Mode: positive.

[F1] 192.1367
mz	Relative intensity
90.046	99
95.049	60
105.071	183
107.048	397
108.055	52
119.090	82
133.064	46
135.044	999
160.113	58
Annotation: Fragment formulas: 107.048 C7H7O+, 95.049 C6H7O+. Composition C12H18NO+; not identified further. Some main peaks are unassigned, so the spectrum may be mixed. tR 2.3 min.

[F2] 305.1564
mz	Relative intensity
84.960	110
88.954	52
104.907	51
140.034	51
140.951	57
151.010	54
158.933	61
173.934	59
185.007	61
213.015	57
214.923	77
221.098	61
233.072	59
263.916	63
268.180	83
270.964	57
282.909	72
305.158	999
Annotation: Fragments with one fitting formula: 140.034 C6H6NO3+. Formula: undetermined. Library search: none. tR 2.4 min.

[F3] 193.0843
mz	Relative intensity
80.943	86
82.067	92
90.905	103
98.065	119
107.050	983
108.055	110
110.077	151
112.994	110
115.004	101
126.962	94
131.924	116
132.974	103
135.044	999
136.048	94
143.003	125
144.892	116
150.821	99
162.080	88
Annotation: Ion formula probably C9H14NaO3+. A better scan would help confirm this. tR 2.5 min.

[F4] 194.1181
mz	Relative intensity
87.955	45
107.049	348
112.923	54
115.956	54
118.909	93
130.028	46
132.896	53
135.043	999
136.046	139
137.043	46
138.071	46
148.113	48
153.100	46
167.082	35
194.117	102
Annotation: Composition C11H16NO2+; not identified further. A better scan would help confirm this. tR 2.6 min.

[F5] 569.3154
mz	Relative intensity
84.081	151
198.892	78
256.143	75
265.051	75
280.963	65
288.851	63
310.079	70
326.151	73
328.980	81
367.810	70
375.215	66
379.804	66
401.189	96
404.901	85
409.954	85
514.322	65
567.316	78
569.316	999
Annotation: Fragments with one fitting formula: 84.081 C5H10N+. Possible markers: 84.081 (lysine or pipecolate immonium). Formula: undetermined. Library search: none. tR 2.7 min.

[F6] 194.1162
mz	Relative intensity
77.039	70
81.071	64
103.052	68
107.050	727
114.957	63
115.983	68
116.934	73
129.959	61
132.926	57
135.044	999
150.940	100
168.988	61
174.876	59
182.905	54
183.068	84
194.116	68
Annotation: Fragments with one fitting formula: 107.050 C7H7O+, 77.039 C6H5+. Formula: undetermined. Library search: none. tR 2.7 min.

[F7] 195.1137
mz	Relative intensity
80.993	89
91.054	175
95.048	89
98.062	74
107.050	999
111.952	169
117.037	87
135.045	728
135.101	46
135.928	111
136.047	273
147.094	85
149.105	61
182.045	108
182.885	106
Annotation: Ion formula probably C10H15N2O2+. A better scan would help confirm this. Estimated probability 0.86. tR 2.9 min.

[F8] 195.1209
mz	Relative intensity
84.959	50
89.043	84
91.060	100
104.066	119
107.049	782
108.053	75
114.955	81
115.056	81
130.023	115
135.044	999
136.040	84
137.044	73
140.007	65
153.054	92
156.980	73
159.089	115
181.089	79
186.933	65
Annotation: Composition C11H16NO2+; not identified further. What was isolated is the M+1 isotope of that ion. Estimated probability 0.95. tR 2.9 min.

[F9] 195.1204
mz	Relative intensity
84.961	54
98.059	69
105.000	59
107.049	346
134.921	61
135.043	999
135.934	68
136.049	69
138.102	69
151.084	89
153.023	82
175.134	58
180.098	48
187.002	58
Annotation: Ion formula probably C11H16NO2+. What was isolated is the M+1 isotope of that ion. tR 3.3 min.

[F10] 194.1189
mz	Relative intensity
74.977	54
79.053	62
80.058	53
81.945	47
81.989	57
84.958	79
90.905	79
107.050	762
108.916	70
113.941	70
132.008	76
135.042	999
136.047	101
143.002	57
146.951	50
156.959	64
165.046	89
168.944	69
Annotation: Composition C11H16NO2+; not identified further. A better scan would help confirm this. Some main peaks are unassigned, so the spectrum may be mixed. tR 3.4 min.

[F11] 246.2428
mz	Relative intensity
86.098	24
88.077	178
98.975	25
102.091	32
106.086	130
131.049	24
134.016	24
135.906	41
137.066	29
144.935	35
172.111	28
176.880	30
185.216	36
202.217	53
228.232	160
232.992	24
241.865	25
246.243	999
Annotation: Mass differences fit H2O to 228.232. Peaks explained: 228.232 C14H30NO+, 202.217 C12H28NO+, 106.086 C4H12NO2+, 102.091 C5H12NO+. C14H32NO2+; most likely C14H31NO2 as [M+H]+. No structure assigned. tR 3.6 min.

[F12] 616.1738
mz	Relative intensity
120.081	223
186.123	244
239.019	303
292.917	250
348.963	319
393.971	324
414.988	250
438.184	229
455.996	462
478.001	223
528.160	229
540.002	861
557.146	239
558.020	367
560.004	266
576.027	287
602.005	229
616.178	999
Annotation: Fragments with one fitting formula: 120.081 C8H10N+. Possible markers: 120.081 (phenylalanine immonium). Formula: undetermined. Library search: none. tR 3.8 min.

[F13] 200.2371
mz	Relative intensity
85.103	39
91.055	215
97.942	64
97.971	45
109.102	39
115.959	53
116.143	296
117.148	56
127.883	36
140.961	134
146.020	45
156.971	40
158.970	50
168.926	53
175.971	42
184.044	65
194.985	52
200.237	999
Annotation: Ion formula probably C13H30N+. tR 3.8 min.

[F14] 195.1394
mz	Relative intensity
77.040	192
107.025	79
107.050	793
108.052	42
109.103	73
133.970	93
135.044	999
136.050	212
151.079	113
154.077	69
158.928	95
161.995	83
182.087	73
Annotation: Ion formula probably C12H19O2+. A better scan would help confirm this. Some main peaks are unassigned, so the spectrum may be mixed. tR 4.7 min.

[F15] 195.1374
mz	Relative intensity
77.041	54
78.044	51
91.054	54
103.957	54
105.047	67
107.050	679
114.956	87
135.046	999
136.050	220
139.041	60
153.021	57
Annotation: Ion formula probably C12H19O2+. A better scan would help confirm this. Some main peaks are unassigned, so the spectrum may be mixed. tR 4.7 min.

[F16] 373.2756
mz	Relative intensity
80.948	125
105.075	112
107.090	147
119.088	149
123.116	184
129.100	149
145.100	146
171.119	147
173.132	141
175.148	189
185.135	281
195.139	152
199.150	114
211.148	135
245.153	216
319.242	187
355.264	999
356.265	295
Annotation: Mass differences fit H2O to 355.264. Formula candidates: C24H37O3+ (score 0.73, explains 49%). Under C24H37O3+: main product ions: 355.264 C24H35O2+, 319.242 C24H31+, 245.153 C16H21O2+, 175.148 C13H19+, 145.100 C11H13+, 123.116 C9H15+. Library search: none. tR 4.9 min.

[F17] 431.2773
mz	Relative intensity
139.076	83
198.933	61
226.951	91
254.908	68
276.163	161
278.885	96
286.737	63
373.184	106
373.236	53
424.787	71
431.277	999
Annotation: Composition C24H40NaO5+; not identified further. A better scan would help confirm this. tR 4.9 min.

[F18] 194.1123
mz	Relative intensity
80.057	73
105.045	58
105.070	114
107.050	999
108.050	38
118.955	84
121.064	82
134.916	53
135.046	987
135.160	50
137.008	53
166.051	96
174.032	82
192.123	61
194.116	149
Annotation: Formula: undetermined. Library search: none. tR 5.3 min.

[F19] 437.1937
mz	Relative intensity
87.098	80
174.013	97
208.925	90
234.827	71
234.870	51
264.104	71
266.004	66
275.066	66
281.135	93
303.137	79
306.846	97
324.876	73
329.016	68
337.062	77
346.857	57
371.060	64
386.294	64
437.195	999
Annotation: Ion formula probably C24H30NaO6+. A better scan would help confirm this. tR 5.5 min.

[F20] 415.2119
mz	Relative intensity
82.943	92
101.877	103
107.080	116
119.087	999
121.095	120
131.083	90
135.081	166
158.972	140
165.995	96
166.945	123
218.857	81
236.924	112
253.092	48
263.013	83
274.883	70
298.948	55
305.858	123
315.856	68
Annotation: Ion formula probably C24H31O6+. tR 5.5 min.

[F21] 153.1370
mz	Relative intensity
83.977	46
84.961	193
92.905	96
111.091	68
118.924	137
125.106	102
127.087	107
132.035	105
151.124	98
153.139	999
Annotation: Mass differences fit C2H4 to 125.106, C3H6 to 111.091. Fragments with one fitting formula: 111.091 C6H11N2+. Formula: undetermined. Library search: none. tR 5.7 min.

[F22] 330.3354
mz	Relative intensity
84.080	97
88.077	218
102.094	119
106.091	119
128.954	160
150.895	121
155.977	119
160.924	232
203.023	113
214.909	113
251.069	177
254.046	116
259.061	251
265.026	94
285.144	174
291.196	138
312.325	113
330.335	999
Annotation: Mass differences fit H2O to 312.325. Ion formula probably C20H44NO2+. A better scan would help confirm this. Some main peaks are unassigned, so the spectrum may be mixed. tR 5.8 min.

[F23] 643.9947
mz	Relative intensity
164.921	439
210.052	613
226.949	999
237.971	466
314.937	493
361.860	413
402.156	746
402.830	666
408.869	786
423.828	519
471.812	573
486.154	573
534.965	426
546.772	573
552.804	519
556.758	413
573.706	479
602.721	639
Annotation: Likely inorganic or metal-containing ion. Estimated probability 0.65. tR 5.8 min.

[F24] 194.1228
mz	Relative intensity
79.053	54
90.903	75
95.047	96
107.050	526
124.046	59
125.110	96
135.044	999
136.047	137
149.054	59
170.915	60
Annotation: Formula: undetermined. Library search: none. tR 5.8 min.

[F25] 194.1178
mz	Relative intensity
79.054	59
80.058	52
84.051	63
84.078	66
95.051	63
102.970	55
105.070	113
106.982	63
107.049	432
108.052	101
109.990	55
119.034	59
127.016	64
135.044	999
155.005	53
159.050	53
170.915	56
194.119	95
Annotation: Mass differences fit C3H9N to 135.044. Composition C11H16NO2+; not identified further. A better scan would help confirm this. Estimated probability 0.98. tR 5.9 min.
Candidates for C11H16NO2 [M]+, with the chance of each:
- (4-carboxyphenyl)methyl-trimethylazanium, C[N+](C)(C)Cc1ccc(C(=O)O)cc1 (0.24)
- not listed (0.76)

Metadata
Acquired on: maXis
Sample: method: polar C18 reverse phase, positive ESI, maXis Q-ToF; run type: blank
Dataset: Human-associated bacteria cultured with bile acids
